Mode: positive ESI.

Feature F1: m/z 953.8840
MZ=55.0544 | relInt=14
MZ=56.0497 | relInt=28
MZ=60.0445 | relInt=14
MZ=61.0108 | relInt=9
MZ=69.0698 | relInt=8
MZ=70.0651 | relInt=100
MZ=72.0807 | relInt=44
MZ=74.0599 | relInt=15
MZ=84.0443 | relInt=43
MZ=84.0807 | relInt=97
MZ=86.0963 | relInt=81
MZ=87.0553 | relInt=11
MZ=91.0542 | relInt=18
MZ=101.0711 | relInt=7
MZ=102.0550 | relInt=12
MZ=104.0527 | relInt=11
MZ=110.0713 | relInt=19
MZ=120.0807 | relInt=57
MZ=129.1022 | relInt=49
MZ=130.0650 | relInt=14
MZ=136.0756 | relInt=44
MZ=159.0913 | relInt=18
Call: Small ions: 159.0913 C10H11N2+, 136.0756 C8H10NO+, 130.0650 C9H8N+, 129.1022 C6H13N2O+, 120.0807 C8H10N+, 110.0713 C5H8N3+, 102.0550 C4H8NO2+, 101.0711 C4H9N2O+, 91.0542 C7H7+, 87.0553 C3H7N2O+, 86.0963 C5H12N+, 84.0807 C5H10N+, 84.0443 C4H6NO+, 74.0599 C3H8NO+, 72.0807 C4H10N+, 70.0651 C4H8N+, 69.0698 C5H9+, 60.0445 C2H6NO+, 56.0497 C3H6N+, 55.0544 C4H7+. Often a marker: 159.0913 (tryptophan immonium), 136.0756 (tyrosine immonium), 120.0807 (phenylalanine immonium); isomers are possible. Eluted at 4.9 min.

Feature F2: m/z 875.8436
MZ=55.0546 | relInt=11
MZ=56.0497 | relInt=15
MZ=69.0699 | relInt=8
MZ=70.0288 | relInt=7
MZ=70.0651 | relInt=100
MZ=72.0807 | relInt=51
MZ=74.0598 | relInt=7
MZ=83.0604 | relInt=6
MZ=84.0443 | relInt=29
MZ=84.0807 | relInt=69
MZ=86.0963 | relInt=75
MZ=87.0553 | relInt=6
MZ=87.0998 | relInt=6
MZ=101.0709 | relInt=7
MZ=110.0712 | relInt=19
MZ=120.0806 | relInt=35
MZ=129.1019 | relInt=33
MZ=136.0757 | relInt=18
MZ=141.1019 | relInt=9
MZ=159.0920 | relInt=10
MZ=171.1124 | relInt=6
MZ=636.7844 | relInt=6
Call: Small ions: 159.0920 C10H11N2+, 136.0757 C8H10NO+, 120.0806 C8H10N+, 110.0712 C5H8N3+, 101.0709 C4H9N2O+, 87.0553 C3H7N2O+, 86.0963 C5H12N+, 84.0807 C5H10N+, 84.0443 C4H6NO+, 83.0604 C4H7N2+, 74.0598 C3H8NO+, 72.0807 C4H10N+, 70.0651 C4H8N+, 70.0288 C3H4NO+, 69.0699 C5H9+, 56.0497 C3H6N+, 55.0546 C4H7+. Often a marker: 136.0757 (tyrosine immonium), 120.0806 (phenylalanine immonium), 110.0712 (histidine immonium); isomers are possible. Eluted at 5.0 min.

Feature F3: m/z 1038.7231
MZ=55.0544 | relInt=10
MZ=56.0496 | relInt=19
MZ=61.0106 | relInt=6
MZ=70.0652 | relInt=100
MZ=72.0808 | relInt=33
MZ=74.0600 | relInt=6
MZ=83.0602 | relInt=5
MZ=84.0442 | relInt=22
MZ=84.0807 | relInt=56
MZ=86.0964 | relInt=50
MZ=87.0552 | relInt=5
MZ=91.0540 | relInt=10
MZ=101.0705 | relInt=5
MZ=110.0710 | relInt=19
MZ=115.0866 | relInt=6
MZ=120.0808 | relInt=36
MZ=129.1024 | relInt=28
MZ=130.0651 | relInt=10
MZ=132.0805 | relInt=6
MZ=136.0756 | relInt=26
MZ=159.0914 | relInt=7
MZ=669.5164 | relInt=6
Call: Small ions: 159.0914 C10H11N2+, 136.0756 C8H10NO+, 132.0805 C9H10N+, 130.0651 C9H8N+, 129.1024 C6H13N2O+, 120.0808 C8H10N+, 115.0866 C5H11N2O+, 110.0710 C5H8N3+, 101.0705 C4H9N2O+, 91.0540 C7H7+, 87.0552 C3H7N2O+, 86.0964 C5H12N+, 84.0807 C5H10N+, 84.0442 C4H6NO+, 83.0602 C4H7N2+, 74.0600 C3H8NO+, 72.0808 C4H10N+, 70.0652 C4H8N+, 56.0496 C3H6N+, 55.0544 C4H7+. Often a marker: 136.0756 (tyrosine immonium), 120.0808 (phenylalanine immonium), 110.0710 (histidine immonium); isomers are possible. Eluted at 5.0 min.

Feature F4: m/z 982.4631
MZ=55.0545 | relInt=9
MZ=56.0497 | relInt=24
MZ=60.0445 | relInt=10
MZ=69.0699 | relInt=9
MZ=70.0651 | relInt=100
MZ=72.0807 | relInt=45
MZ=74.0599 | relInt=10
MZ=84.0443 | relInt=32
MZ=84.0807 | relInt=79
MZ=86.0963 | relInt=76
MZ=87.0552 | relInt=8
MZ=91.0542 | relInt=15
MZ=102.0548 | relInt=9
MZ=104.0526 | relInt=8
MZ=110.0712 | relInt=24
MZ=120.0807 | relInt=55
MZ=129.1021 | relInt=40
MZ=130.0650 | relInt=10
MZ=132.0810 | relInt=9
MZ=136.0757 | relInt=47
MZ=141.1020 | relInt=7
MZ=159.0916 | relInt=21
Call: Small ions: 159.0916 C10H11N2+, 136.0757 C8H10NO+, 132.0810 C9H10N+, 130.0650 C9H8N+, 129.1021 C6H13N2O+, 120.0807 C8H10N+, 110.0712 C5H8N3+, 102.0548 C4H8NO2+, 91.0542 C7H7+, 87.0552 C3H7N2O+, 86.0963 C5H12N+, 84.0807 C5H10N+, 84.0443 C4H6NO+, 74.0599 C3H8NO+, 72.0807 C4H10N+, 70.0651 C4H8N+, 69.0699 C5H9+, 60.0445 C2H6NO+, 56.0497 C3H6N+, 55.0545 C4H7+. Often a marker: 159.0916 (tryptophan immonium), 136.0757 (tyrosine immonium), 120.0807 (phenylalanine immonium); isomers are possible. Eluted at 5.0 min.

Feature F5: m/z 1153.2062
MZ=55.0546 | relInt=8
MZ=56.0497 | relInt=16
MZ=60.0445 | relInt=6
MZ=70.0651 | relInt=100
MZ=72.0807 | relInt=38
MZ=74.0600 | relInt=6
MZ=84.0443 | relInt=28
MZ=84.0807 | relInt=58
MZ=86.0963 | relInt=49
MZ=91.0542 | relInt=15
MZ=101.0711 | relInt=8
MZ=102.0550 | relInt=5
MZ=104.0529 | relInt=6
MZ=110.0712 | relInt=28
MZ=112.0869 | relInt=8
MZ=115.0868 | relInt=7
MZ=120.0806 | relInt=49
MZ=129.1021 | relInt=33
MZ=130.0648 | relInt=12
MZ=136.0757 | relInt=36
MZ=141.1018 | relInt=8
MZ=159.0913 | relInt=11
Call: Small ions: 159.0913 C10H11N2+, 136.0757 C8H10NO+, 130.0648 C9H8N+, 129.1021 C6H13N2O+, 120.0806 C8H10N+, 115.0868 C5H11N2O+, 112.0869 C5H10N3+, 110.0712 C5H8N3+, 102.0550 C4H8NO2+, 101.0711 C4H9N2O+, 91.0542 C7H7+, 86.0963 C5H12N+, 84.0807 C5H10N+, 84.0443 C4H6NO+, 74.0600 C3H8NO+, 72.0807 C4H10N+, 70.0651 C4H8N+, 60.0445 C2H6NO+, 56.0497 C3H6N+, 55.0546 C4H7+. Often a marker: 136.0757 (tyrosine immonium), 120.0806 (phenylalanine immonium), 110.0712 (histidine immonium); isomers are possible. Eluted at 5.0 min.

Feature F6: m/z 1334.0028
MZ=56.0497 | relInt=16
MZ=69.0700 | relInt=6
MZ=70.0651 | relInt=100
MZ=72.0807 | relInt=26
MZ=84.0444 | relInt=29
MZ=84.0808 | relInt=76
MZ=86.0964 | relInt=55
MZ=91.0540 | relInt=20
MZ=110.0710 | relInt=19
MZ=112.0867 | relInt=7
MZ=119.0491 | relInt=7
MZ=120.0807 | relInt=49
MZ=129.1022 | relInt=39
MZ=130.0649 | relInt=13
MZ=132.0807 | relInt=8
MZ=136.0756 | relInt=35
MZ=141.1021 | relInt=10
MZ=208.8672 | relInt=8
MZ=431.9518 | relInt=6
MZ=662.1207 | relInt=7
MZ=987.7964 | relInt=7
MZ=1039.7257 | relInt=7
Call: Small ions: 141.1021 C7H13N2O+, 136.0756 C8H10NO+, 132.0807 C9H10N+, 130.0649 C9H8N+, 129.1022 C6H13N2O+, 120.0807 C8H10N+, 112.0867 C5H10N3+, 110.0710 C5H8N3+, 91.0540 C7H7+, 86.0964 C5H12N+, 84.0808 C5H10N+, 84.0444 C4H6NO+, 72.0807 C4H10N+, 70.0651 C4H8N+, 69.0700 C5H9+, 56.0497 C3H6N+. Often a marker: 136.0756 (tyrosine immonium), 120.0807 (phenylalanine immonium), 110.0710 (histidine immonium); isomers are possible. Eluted at 5.0 min.

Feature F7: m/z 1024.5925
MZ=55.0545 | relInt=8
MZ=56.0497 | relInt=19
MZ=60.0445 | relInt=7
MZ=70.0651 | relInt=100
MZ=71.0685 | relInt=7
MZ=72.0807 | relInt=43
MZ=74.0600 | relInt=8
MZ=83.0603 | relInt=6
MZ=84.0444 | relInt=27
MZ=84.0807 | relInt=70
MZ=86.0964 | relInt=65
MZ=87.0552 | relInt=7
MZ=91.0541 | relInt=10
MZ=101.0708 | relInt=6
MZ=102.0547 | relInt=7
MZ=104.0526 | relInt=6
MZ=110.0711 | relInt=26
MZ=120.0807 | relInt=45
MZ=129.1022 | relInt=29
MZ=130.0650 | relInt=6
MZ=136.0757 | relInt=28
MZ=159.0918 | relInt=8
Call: Small ions: 159.0918 C10H11N2+, 136.0757 C8H10NO+, 130.0650 C9H8N+, 129.1022 C6H13N2O+, 120.0807 C8H10N+, 110.0711 C5H8N3+, 102.0547 C4H8NO2+, 101.0708 C4H9N2O+, 91.0541 C7H7+, 87.0552 C3H7N2O+, 86.0964 C5H12N+, 84.0807 C5H10N+, 84.0444 C4H6NO+, 83.0603 C4H7N2+, 74.0600 C3H8NO+, 72.0807 C4H10N+, 70.0651 C4H8N+, 60.0445 C2H6NO+, 56.0497 C3H6N+, 55.0545 C4H7+. Often a marker: 136.0757 (tyrosine immonium), 120.0807 (phenylalanine immonium), 110.0711 (histidine immonium); isomers are possible. Eluted at 4.9 min.

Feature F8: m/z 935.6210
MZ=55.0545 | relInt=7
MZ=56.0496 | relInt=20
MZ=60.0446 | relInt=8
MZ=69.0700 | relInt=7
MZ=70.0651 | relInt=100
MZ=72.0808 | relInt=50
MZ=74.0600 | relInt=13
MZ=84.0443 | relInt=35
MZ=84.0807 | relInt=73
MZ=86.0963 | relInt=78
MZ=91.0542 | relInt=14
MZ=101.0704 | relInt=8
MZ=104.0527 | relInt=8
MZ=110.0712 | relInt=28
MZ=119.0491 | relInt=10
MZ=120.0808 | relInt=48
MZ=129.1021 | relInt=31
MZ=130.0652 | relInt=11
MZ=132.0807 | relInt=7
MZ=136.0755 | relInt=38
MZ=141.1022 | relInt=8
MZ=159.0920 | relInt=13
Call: Small ions: 159.0920 C10H11N2+, 141.1022 C7H13N2O+, 136.0755 C8H10NO+, 132.0807 C9H10N+, 130.0652 C9H8N+, 129.1021 C6H13N2O+, 120.0808 C8H10N+, 110.0712 C5H8N3+, 101.0704 C4H9N2O+, 91.0542 C7H7+, 86.0963 C5H12N+, 84.0807 C5H10N+, 84.0443 C4H6NO+, 74.0600 C3H8NO+, 72.0808 C4H10N+, 70.0651 C4H8N+, 69.0700 C5H9+, 60.0446 C2H6NO+, 56.0496 C3H6N+, 55.0545 C4H7+. Often a marker: 136.0755 (tyrosine immonium), 120.0808 (phenylalanine immonium), 110.0712 (histidine immonium); isomers are possible. Eluted at 4.9 min.

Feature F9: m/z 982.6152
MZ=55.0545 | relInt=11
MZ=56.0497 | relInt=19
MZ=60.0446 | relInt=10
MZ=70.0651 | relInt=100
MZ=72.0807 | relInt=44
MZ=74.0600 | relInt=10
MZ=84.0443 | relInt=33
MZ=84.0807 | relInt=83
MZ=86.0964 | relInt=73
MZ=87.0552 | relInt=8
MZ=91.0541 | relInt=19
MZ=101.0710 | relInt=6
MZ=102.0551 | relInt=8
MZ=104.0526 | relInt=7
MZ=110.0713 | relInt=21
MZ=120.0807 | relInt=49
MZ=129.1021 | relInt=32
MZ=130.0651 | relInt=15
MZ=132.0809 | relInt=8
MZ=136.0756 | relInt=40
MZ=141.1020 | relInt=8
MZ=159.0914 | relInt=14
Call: Small ions: 159.0914 C10H11N2+, 136.0756 C8H10NO+, 132.0809 C9H10N+, 130.0651 C9H8N+, 129.1021 C6H13N2O+, 120.0807 C8H10N+, 110.0713 C5H8N3+, 102.0551 C4H8NO2+, 101.0710 C4H9N2O+, 91.0541 C7H7+, 87.0552 C3H7N2O+, 86.0964 C5H12N+, 84.0807 C5H10N+, 84.0443 C4H6NO+, 74.0600 C3H8NO+, 72.0807 C4H10N+, 70.0651 C4H8N+, 60.0446 C2H6NO+, 56.0497 C3H6N+, 55.0545 C4H7+. Often a marker: 136.0756 (tyrosine immonium), 120.0807 (phenylalanine immonium), 110.0713 (histidine immonium); isomers are possible. Eluted at 5.0 min.

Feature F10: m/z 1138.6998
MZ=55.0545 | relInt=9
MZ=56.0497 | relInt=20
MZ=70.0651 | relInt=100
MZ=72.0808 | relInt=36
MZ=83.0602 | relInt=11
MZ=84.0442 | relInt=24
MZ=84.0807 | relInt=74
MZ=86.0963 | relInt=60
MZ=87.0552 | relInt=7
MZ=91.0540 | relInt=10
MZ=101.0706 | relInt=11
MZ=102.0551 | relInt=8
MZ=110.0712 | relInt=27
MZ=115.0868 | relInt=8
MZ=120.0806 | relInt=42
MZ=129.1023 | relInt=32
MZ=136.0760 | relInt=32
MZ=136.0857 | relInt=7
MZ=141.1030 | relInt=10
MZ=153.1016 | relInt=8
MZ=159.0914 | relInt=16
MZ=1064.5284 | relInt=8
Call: Small ions: 159.0914 C10H11N2+, 136.0760 C8H10NO+, 129.1023 C6H13N2O+, 120.0806 C8H10N+, 115.0868 C5H11N2O+, 110.0712 C5H8N3+, 102.0551 C4H8NO2+, 101.0706 C4H9N2O+, 91.0540 C7H7+, 87.0552 C3H7N2O+, 86.0963 C5H12N+, 84.0807 C5H10N+, 84.0442 C4H6NO+, 83.0602 C4H7N2+, 72.0808 C4H10N+, 70.0651 C4H8N+, 56.0497 C3H6N+, 55.0545 C4H7+. Often a marker: 159.0914 (tryptophan immonium), 136.0760 (tyrosine immonium), 120.0806 (phenylalanine immonium); isomers are possible. Eluted at 5.0 min.

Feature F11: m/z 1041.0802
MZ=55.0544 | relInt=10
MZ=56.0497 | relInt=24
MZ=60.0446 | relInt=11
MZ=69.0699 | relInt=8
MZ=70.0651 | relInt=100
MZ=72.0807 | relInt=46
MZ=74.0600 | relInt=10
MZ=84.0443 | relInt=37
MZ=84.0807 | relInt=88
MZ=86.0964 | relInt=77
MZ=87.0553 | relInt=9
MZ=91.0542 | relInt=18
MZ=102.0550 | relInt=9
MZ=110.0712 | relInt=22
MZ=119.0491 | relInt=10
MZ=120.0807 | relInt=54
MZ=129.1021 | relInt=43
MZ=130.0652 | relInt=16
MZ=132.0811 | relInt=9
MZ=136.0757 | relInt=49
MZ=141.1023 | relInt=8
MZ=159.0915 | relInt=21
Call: Small ions: 159.0915 C10H11N2+, 141.1023 C7H13N2O+, 136.0757 C8H10NO+, 132.0811 C9H10N+, 130.0652 C9H8N+, 129.1021 C6H13N2O+, 120.0807 C8H10N+, 110.0712 C5H8N3+, 102.0550 C4H8NO2+, 91.0542 C7H7+, 87.0553 C3H7N2O+, 86.0964 C5H12N+, 84.0807 C5H10N+, 84.0443 C4H6NO+, 74.0600 C3H8NO+, 72.0807 C4H10N+, 70.0651 C4H8N+, 69.0699 C5H9+, 60.0446 C2H6NO+, 56.0497 C3H6N+, 55.0544 C4H7+. Often a marker: 159.0915 (tryptophan immonium), 136.0757 (tyrosine immonium), 130.0652 (indole methylene); isomers are possible. Eluted at 5.0 min.

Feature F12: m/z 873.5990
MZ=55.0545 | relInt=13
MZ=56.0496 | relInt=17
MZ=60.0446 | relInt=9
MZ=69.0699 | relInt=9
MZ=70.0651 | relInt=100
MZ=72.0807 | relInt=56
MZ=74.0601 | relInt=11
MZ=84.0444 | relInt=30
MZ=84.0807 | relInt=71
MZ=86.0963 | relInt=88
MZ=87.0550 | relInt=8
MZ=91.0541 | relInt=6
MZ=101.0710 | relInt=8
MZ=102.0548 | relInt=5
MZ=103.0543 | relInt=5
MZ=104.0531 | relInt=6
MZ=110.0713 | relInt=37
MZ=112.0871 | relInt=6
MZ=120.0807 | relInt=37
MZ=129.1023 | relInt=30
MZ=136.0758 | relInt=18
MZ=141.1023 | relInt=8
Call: Small ions: 141.1023 C7H13N2O+, 136.0758 C8H10NO+, 129.1023 C6H13N2O+, 120.0807 C8H10N+, 110.0713 C5H8N3+, 103.0543 C8H7+, 101.0710 C4H9N2O+, 91.0541 C7H7+, 87.0550 C3H7N2O+, 86.0963 C5H12N+, 84.0807 C5H10N+, 84.0444 C4H6NO+, 74.0601 C3H8NO+, 72.0807 C4H10N+, 70.0651 C4H8N+, 69.0699 C5H9+, 60.0446 C2H6NO+, 56.0496 C3H6N+, 55.0545 C4H7+. Often a marker: 136.0758 (tyrosine immonium), 120.0807 (phenylalanine immonium), 110.0713 (histidine immonium); isomers are possible. Eluted at 5.0 min.

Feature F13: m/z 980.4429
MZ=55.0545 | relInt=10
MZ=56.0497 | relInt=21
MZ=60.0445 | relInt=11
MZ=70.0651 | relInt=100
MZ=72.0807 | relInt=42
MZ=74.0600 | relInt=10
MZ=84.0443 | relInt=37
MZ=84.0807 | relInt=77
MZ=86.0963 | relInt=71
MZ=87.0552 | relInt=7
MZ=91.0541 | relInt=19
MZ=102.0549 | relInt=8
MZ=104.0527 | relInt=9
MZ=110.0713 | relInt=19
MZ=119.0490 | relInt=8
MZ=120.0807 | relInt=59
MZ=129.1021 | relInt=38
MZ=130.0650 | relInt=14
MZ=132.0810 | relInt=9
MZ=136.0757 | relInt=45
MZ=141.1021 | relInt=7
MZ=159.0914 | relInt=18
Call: Small ions: 159.0914 C10H11N2+, 141.1021 C7H13N2O+, 136.0757 C8H10NO+, 132.0810 C9H10N+, 130.0650 C9H8N+, 129.1021 C6H13N2O+, 120.0807 C8H10N+, 110.0713 C5H8N3+, 102.0549 C4H8NO2+, 91.0541 C7H7+, 87.0552 C3H7N2O+, 86.0963 C5H12N+, 84.0807 C5H10N+, 84.0443 C4H6NO+, 74.0600 C3H8NO+, 72.0807 C4H10N+, 70.0651 C4H8N+, 60.0445 C2H6NO+, 56.0497 C3H6N+, 55.0545 C4H7+. Often a marker: 159.0914 (tryptophan immonium), 136.0757 (tyrosine immonium), 120.0807 (phenylalanine immonium); isomers are possible. Eluted at 4.9 min.

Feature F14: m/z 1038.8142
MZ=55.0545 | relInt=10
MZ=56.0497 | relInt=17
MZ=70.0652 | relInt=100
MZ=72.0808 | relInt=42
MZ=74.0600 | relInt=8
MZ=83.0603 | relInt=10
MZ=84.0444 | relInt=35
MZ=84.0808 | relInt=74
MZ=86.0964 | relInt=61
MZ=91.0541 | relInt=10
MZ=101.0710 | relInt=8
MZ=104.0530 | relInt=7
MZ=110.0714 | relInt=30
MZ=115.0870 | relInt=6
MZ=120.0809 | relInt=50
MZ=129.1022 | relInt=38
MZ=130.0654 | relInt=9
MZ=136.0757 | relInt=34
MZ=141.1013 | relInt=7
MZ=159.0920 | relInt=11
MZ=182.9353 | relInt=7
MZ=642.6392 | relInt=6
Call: Small ions: 159.0920 C10H11N2+, 136.0757 C8H10NO+, 130.0654 C9H8N+, 129.1022 C6H13N2O+, 120.0809 C8H10N+, 115.0870 C5H11N2O+, 101.0710 C4H9N2O+, 91.0541 C7H7+, 86.0964 C5H12N+, 84.0808 C5H10N+, 84.0444 C4H6NO+, 83.0603 C4H7N2+, 74.0600 C3H8NO+, 72.0808 C4H10N+, 70.0652 C4H8N+, 56.0497 C3H6N+, 55.0545 C4H7+. Often a marker: 136.0757 (tyrosine immonium), 120.0809 (phenylalanine immonium), 86.0964 (leucine or isoleucine immonium); isomers are possible. Eluted at 5.0 min.

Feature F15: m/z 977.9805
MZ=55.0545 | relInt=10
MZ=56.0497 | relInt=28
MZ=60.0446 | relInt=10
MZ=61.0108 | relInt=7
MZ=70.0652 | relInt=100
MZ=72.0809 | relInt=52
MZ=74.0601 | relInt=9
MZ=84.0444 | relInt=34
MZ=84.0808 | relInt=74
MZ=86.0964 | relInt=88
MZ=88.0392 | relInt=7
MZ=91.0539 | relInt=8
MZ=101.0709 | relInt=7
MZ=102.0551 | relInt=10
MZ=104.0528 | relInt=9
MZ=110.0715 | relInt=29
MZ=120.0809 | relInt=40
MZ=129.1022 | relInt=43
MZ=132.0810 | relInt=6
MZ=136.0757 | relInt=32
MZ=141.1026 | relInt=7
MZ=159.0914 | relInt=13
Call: Small ions: 159.0914 C10H11N2+, 141.1026 C7H13N2O+, 136.0757 C8H10NO+, 132.0810 C9H10N+, 129.1022 C6H13N2O+, 120.0809 C8H10N+, 102.0551 C4H8NO2+, 101.0709 C4H9N2O+, 91.0539 C7H7+, 88.0392 C3H6NO2+, 86.0964 C5H12N+, 84.0808 C5H10N+, 84.0444 C4H6NO+, 74.0601 C3H8NO+, 72.0809 C4H10N+, 70.0652 C4H8N+, 60.0446 C2H6NO+, 56.0497 C3H6N+, 55.0545 C4H7+. Often a marker: 136.0757 (tyrosine immonium), 120.0809 (phenylalanine immonium), 86.0964 (leucine or isoleucine immonium); isomers are possible. Eluted at 5.0 min.

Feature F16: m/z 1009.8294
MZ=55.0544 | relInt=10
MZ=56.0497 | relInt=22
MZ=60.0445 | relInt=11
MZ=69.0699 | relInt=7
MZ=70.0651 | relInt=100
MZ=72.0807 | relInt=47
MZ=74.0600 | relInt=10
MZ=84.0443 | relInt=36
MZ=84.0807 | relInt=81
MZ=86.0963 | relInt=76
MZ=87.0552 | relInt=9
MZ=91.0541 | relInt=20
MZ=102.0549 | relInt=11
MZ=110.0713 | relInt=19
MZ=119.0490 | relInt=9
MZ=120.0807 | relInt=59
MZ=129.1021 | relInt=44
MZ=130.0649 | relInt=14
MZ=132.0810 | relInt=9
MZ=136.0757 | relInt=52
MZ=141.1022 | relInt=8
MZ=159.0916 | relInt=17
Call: Small ions: 159.0916 C10H11N2+, 141.1022 C7H13N2O+, 136.0757 C8H10NO+, 132.0810 C9H10N+, 130.0649 C9H8N+, 129.1021 C6H13N2O+, 120.0807 C8H10N+, 110.0713 C5H8N3+, 102.0549 C4H8NO2+, 91.0541 C7H7+, 87.0552 C3H7N2O+, 86.0963 C5H12N+, 84.0807 C5H10N+, 84.0443 C4H6NO+, 74.0600 C3H8NO+, 72.0807 C4H10N+, 70.0651 C4H8N+, 69.0699 C5H9+, 60.0445 C2H6NO+, 56.0497 C3H6N+, 55.0544 C4H7+. Often a marker: 159.0916 (tryptophan immonium), 136.0757 (tyrosine immonium), 120.0807 (phenylalanine immonium); isomers are possible. Eluted at 5.0 min.

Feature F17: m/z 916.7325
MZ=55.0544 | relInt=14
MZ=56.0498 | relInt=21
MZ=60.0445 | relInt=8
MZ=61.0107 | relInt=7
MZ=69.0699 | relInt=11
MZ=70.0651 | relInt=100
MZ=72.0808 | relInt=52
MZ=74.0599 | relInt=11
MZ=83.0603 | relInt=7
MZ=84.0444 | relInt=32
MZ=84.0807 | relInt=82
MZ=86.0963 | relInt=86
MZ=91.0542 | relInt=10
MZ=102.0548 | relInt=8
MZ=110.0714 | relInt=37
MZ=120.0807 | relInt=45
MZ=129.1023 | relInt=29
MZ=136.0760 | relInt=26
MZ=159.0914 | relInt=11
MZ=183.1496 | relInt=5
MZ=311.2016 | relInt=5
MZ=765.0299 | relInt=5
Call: Small ions: 159.0914 C10H11N2+, 136.0760 C8H10NO+, 129.1023 C6H13N2O+, 120.0807 C8H10N+, 102.0548 C4H8NO2+, 91.0542 C7H7+, 86.0963 C5H12N+, 84.0807 C5H10N+, 84.0444 C4H6NO+, 83.0603 C4H7N2+, 74.0599 C3H8NO+, 72.0808 C4H10N+, 70.0651 C4H8N+, 69.0699 C5H9+, 60.0445 C2H6NO+, 56.0498 C3H6N+, 55.0544 C4H7+. Often a marker: 136.0760 (tyrosine immonium), 120.0807 (phenylalanine immonium), 86.0963 (leucine or isoleucine immonium); isomers are possible. Eluted at 5.0 min.

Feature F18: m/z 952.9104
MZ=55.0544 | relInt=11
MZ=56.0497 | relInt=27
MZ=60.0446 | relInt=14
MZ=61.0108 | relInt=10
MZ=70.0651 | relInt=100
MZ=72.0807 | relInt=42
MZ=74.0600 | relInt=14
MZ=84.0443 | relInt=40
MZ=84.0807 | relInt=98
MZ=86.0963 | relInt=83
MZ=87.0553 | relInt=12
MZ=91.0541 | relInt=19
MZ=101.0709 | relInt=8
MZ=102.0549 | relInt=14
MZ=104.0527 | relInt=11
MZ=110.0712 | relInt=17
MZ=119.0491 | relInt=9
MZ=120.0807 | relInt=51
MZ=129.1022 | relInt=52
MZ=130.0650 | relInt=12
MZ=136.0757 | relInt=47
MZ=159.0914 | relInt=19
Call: Small ions: 159.0914 C10H11N2+, 136.0757 C8H10NO+, 130.0650 C9H8N+, 129.1022 C6H13N2O+, 120.0807 C8H10N+, 110.0712 C5H8N3+, 102.0549 C4H8NO2+, 101.0709 C4H9N2O+, 91.0541 C7H7+, 87.0553 C3H7N2O+, 86.0963 C5H12N+, 84.0807 C5H10N+, 84.0443 C4H6NO+, 74.0600 C3H8NO+, 72.0807 C4H10N+, 70.0651 C4H8N+, 60.0446 C2H6NO+, 56.0497 C3H6N+, 55.0544 C4H7+. Often a marker: 159.0914 (tryptophan immonium), 136.0757 (tyrosine immonium), 120.0807 (phenylalanine immonium); isomers are possible. Eluted at 5.0 min.

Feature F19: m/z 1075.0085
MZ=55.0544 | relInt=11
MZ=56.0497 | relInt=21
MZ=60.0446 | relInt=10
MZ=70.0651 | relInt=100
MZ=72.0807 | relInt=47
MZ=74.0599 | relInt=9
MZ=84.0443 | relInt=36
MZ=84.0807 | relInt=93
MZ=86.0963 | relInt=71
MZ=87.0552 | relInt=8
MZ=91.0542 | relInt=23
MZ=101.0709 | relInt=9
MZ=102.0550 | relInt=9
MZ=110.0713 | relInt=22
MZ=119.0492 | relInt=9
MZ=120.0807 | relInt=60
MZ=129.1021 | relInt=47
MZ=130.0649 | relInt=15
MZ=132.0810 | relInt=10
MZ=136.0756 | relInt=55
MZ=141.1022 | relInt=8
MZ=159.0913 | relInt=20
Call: Small ions: 159.0913 C10H11N2+, 141.1022 C7H13N2O+, 136.0756 C8H10NO+, 132.0810 C9H10N+, 130.0649 C9H8N+, 129.1021 C6H13N2O+, 120.0807 C8H10N+, 110.0713 C5H8N3+, 102.0550 C4H8NO2+, 101.0709 C4H9N2O+, 91.0542 C7H7+, 87.0552 C3H7N2O+, 86.0963 C5H12N+, 84.0807 C5H10N+, 84.0443 C4H6NO+, 74.0599 C3H8NO+, 72.0807 C4H10N+, 70.0651 C4H8N+, 60.0446 C2H6NO+, 56.0497 C3H6N+, 55.0544 C4H7+. Often a marker: 159.0913 (tryptophan immonium), 136.0756 (tyrosine immonium), 120.0807 (phenylalanine immonium); isomers are possible. Eluted at 5.0 min.

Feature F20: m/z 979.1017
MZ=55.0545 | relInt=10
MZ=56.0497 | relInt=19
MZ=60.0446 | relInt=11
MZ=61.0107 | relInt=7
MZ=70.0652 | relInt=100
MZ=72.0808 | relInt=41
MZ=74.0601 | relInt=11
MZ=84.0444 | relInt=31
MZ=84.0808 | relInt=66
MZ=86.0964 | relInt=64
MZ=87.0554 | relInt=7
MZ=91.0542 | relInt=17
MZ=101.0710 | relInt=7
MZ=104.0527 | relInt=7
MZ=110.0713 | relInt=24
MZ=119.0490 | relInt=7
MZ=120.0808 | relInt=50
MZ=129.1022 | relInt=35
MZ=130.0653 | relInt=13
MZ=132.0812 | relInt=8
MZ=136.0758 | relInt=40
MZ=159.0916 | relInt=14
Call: Small ions: 159.0916 C10H11N2+, 136.0758 C8H10NO+, 132.0812 C9H10N+, 130.0653 C9H8N+, 129.1022 C6H13N2O+, 120.0808 C8H10N+, 110.0713 C5H8N3+, 101.0710 C4H9N2O+, 91.0542 C7H7+, 87.0554 C3H7N2O+, 86.0964 C5H12N+, 84.0808 C5H10N+, 84.0444 C4H6NO+, 74.0601 C3H8NO+, 72.0808 C4H10N+, 70.0652 C4H8N+, 60.0446 C2H6NO+, 56.0497 C3H6N+, 55.0545 C4H7+. Often a marker: 136.0758 (tyrosine immonium), 120.0808 (phenylalanine immonium), 110.0713 (histidine immonium); isomers are possible. Eluted at 5.0 min.

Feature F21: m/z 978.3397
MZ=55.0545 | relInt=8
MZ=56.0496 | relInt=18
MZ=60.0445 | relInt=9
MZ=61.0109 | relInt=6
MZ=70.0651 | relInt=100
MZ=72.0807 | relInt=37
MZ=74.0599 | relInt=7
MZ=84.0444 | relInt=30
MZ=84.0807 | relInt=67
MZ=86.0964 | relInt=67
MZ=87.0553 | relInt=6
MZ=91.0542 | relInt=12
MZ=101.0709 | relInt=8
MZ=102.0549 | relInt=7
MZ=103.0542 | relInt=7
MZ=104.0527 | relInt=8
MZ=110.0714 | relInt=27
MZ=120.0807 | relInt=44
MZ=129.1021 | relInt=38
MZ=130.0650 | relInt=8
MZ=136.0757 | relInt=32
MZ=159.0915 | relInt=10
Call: Small ions: 159.0915 C10H11N2+, 136.0757 C8H10NO+, 130.0650 C9H8N+, 129.1021 C6H13N2O+, 120.0807 C8H10N+, 103.0542 C8H7+, 102.0549 C4H8NO2+, 101.0709 C4H9N2O+, 91.0542 C7H7+, 87.0553 C3H7N2O+, 86.0964 C5H12N+, 84.0807 C5H10N+, 84.0444 C4H6NO+, 74.0599 C3H8NO+, 72.0807 C4H10N+, 70.0651 C4H8N+, 60.0445 C2H6NO+, 56.0496 C3H6N+, 55.0545 C4H7+. Often a marker: 136.0757 (tyrosine immonium), 120.0807 (phenylalanine immonium), 86.0964 (leucine or isoleucine immonium); isomers are possible. Eluted at 5.0 min.

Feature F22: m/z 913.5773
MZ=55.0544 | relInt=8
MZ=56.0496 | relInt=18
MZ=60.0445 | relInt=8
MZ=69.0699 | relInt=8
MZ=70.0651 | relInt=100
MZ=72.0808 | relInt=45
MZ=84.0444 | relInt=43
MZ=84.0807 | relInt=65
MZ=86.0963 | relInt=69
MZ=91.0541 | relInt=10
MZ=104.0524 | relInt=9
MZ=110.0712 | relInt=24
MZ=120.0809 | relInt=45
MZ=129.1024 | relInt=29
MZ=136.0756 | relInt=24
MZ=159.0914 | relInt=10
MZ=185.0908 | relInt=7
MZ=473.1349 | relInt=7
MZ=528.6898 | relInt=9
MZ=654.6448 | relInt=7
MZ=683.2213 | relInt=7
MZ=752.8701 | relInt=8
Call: Small ions: 159.0914 C10H11N2+, 136.0756 C8H10NO+, 129.1024 C6H13N2O+, 120.0809 C8H10N+, 110.0712 C5H8N3+, 91.0541 C7H7+, 86.0963 C5H12N+, 84.0807 C5H10N+, 84.0444 C4H6NO+, 72.0808 C4H10N+, 70.0651 C4H8N+, 69.0699 C5H9+, 60.0445 C2H6NO+, 56.0496 C3H6N+, 55.0544 C4H7+. Often a marker: 136.0756 (tyrosine immonium), 120.0809 (phenylalanine immonium), 110.0712 (histidine immonium); isomers are possible. Eluted at 5.0 min.

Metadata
Organism or sample type: Mus musculus
Acquired on: Q Exactive
Material: feces
Strain: C57BL/6J
Method: Q Exactive
Title: Hyperglycemic Gut Antibiotic Resilience
